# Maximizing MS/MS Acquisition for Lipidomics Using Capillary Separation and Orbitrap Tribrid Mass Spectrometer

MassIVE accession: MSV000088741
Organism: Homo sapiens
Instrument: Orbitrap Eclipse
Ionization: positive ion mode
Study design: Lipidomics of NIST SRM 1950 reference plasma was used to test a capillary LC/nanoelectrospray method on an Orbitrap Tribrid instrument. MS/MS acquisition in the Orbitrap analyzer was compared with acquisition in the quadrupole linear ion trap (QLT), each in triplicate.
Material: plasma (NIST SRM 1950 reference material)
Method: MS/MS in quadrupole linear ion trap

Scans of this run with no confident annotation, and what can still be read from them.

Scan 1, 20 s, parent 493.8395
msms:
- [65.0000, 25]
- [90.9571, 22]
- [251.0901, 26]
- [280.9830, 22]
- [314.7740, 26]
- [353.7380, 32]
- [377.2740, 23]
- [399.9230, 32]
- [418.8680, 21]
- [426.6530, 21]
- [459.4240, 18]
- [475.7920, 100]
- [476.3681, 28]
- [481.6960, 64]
No annotation.

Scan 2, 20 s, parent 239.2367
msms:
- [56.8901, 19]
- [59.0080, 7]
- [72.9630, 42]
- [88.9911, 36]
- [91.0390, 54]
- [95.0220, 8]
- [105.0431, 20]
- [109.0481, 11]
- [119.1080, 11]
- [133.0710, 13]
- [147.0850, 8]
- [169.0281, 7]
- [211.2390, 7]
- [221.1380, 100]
No annotation.

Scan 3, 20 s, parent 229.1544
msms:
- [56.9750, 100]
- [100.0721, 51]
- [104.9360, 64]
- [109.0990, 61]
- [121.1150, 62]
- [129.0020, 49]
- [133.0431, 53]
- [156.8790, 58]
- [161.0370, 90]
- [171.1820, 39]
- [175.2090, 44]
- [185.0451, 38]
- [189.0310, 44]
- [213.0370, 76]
Ion formula probably C11H21N2O3+. A better scan would help confirm this. Some main peaks are unassigned, so the spectrum may be mixed.

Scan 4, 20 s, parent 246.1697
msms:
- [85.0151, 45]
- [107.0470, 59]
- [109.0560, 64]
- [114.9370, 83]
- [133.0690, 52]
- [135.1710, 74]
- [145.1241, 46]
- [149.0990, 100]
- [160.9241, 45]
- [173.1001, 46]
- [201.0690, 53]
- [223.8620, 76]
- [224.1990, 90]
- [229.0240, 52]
Ion formula probably C12H24NO4+. Some main peaks are unassigned, so the spectrum may be mixed.

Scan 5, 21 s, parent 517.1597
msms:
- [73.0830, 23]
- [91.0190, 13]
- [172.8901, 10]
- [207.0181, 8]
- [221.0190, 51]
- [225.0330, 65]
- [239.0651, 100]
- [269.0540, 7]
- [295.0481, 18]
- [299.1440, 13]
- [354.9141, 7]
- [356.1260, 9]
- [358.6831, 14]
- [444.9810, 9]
Tentative formulas, best first: C20H29N4O10S+, score 0.10.

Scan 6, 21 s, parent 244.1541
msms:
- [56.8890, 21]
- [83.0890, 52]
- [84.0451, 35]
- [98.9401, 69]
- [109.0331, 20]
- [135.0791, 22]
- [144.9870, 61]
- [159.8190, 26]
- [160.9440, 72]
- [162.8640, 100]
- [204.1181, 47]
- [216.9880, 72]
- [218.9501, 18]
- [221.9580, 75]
The ion is C12H22NO4+. A better scan would help confirm this. Some main peaks are unassigned, so the spectrum may be mixed.

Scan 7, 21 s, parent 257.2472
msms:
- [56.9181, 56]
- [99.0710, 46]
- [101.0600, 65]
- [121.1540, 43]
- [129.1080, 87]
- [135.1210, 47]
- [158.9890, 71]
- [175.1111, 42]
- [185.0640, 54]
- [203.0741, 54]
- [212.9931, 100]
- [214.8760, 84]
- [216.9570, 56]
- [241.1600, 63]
Not annotated.

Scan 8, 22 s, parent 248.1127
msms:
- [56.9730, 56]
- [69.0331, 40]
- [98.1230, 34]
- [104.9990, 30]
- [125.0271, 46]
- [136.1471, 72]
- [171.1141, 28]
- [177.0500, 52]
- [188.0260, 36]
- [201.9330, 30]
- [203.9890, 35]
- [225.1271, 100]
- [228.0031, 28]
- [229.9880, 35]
Ion formula probably C10H18NO6+.
